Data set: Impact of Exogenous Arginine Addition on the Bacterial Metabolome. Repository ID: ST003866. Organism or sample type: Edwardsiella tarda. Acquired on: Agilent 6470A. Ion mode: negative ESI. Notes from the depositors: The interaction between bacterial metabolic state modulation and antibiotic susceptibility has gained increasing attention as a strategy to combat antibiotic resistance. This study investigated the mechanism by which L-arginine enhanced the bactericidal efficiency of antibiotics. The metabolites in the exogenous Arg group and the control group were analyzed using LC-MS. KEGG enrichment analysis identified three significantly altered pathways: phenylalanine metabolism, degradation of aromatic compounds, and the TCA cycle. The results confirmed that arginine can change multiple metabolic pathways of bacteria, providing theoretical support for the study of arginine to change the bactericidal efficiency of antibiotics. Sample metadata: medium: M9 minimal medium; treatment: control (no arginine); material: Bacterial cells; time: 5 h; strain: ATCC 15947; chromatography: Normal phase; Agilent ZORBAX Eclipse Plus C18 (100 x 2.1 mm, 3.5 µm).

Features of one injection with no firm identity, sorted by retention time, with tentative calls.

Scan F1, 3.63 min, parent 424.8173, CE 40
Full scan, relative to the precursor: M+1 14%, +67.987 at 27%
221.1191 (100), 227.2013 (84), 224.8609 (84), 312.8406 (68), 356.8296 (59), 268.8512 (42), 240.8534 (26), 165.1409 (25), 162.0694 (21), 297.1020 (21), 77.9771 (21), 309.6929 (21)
Reads as inorganic or metal-containing ion. (p = 0.80)

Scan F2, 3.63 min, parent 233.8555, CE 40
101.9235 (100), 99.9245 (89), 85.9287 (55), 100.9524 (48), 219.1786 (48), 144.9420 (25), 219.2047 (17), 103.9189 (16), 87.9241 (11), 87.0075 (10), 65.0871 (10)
Reads as inorganic or metal-containing ion. (p = 0.80) The spectrum may be mixed.

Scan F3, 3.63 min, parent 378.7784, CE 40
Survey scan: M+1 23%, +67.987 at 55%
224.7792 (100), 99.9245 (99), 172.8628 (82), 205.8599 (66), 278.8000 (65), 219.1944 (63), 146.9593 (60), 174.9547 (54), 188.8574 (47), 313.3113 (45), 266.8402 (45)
Reads as inorganic or metal-containing ion. (p = 0.65)

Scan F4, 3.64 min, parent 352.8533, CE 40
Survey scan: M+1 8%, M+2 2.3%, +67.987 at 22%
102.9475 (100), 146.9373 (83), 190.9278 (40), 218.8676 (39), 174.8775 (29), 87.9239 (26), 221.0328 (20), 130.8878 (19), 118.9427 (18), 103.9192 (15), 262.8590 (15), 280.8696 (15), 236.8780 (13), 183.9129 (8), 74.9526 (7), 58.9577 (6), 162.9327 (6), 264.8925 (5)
Reads as inorganic or metal-containing ion. (p = 0.80)

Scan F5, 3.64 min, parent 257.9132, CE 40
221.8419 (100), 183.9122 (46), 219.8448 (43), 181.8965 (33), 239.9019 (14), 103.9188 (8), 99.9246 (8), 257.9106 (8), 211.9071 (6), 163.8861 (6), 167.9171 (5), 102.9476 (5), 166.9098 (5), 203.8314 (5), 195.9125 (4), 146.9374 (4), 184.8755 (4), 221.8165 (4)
Reads as inorganic or metal-containing ion. (p = 0.80) The spectrum may be mixed.

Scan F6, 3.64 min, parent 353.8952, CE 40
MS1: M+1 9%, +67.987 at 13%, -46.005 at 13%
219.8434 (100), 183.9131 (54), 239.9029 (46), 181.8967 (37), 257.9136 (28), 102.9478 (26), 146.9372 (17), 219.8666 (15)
Reads as inorganic or metal-containing ion. (p = 0.80)

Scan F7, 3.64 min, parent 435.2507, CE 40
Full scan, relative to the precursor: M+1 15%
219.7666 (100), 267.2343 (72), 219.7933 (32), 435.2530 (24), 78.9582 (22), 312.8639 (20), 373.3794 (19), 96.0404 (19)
Ion formula probably C21H40O7P-. Much of the strong signal is not assigned to this ion.

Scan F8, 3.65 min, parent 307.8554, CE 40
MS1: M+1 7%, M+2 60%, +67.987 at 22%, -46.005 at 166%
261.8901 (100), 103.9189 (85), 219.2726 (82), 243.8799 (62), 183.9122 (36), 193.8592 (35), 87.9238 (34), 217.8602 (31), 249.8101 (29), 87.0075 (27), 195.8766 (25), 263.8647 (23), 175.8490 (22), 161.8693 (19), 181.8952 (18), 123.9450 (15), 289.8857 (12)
Reads as inorganic or metal-containing ion. (p = 0.80)

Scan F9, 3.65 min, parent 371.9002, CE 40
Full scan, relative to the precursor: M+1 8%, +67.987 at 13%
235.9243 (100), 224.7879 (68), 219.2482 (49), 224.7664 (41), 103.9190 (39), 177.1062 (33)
Reads as inorganic or metal-containing ion. (p = 0.65)

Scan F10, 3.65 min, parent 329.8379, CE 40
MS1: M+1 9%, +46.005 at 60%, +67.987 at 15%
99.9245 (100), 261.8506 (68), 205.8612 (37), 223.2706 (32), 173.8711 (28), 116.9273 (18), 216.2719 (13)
Reads as inorganic or metal-containing ion. (p = 0.80)

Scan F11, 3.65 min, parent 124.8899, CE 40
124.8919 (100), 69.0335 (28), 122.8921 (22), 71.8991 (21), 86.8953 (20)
Reads as inorganic or metal-containing ion. (p = 0.65) The spectrum may be mixed.

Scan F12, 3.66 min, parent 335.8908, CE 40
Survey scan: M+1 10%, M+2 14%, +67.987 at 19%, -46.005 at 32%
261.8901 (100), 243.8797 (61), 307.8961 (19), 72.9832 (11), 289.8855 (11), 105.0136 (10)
Reads as inorganic or metal-containing ion. (p = 0.80)

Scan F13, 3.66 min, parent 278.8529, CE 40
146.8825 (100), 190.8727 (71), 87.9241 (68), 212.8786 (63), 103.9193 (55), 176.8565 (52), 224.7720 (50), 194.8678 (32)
Reads as inorganic or metal-containing ion. (p = 0.80) The spectrum may be mixed.

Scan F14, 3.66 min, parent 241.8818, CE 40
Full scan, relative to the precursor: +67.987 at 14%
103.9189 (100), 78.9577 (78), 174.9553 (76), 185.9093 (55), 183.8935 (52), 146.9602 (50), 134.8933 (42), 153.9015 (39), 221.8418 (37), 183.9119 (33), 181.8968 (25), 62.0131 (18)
Reads as inorganic or metal-containing ion. (p = 0.80)

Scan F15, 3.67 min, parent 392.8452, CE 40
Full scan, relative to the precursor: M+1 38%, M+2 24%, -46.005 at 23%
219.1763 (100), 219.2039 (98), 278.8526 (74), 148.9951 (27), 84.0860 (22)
Reads as inorganic or metal-containing ion. A better scan would help confirm this. (p = 0.78)

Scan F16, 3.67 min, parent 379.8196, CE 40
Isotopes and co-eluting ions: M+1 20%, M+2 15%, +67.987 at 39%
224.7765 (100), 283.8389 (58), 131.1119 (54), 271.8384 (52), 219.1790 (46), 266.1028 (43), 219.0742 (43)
Reads as inorganic or metal-containing ion. A better scan would help confirm this. (p = 0.78)

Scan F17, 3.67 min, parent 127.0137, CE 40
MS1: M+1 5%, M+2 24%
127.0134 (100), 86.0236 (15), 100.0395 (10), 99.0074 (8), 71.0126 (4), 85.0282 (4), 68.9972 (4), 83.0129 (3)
No confident match or formula.

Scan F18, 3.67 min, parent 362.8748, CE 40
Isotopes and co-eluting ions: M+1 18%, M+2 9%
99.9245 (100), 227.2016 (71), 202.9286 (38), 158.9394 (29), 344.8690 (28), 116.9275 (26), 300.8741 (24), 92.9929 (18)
Reads as inorganic or metal-containing ion. (p = 0.80)

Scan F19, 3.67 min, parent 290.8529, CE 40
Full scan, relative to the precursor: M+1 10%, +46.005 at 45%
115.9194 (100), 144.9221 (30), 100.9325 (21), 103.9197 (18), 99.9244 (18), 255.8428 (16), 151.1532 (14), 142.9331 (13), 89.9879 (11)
Reads as inorganic or metal-containing ion. (p = 0.80)

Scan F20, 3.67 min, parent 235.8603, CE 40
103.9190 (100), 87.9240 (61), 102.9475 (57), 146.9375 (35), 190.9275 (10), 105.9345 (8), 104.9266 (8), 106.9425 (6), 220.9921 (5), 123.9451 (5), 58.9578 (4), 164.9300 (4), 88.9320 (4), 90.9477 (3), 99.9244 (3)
Reads as inorganic or metal-containing ion. (p = 0.80) The spectrum may be mixed.

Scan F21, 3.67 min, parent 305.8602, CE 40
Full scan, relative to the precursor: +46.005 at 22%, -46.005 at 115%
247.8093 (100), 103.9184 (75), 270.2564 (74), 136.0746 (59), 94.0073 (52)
Reads as inorganic or metal-containing ion. A better scan would help confirm this. (p = 0.78)

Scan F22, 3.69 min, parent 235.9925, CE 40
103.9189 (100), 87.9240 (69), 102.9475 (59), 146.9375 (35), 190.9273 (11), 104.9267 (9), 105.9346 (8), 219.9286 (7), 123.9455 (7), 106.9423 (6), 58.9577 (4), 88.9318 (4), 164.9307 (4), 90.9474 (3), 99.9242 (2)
Reads as inorganic or metal-containing ion. (p = 0.80) The spectrum may be mixed.

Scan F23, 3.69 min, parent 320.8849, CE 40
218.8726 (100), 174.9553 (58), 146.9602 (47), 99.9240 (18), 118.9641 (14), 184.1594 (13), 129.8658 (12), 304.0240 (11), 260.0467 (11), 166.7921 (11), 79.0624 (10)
Reads as inorganic or metal-containing ion. (p = 0.65) The spectrum may be mixed.

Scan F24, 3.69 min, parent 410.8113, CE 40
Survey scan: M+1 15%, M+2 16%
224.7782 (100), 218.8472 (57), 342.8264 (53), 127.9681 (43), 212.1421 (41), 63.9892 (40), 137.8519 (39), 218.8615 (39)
Reads as inorganic or metal-containing ion. (p = 0.65)

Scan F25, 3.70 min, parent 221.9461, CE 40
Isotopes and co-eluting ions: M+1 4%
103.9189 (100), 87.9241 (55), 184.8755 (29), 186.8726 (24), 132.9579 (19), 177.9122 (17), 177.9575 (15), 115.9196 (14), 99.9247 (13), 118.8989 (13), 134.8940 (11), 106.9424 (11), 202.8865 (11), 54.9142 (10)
Reads as inorganic or metal-containing ion. (p = 0.80)
